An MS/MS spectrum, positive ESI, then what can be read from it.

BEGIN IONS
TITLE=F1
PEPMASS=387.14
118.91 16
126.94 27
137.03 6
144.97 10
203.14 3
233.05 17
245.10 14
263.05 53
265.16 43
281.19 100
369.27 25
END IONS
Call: Best ion formula, uncertain: C21H23O7+. The call may need more than this one scan. Retention 775 s.

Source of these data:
Source: Celastrus orbiculatus
Instrument: Thermo LTQ
Study design: Fractions and isolated compounds from Celastrus orbiculatus were analysed by mass spectrometry, focusing on dihydroagarofuran sesquiterpenoids. No comparison between experimental groups is defined.
Dataset: 20200424 Celastrace orbiculatus CBNU
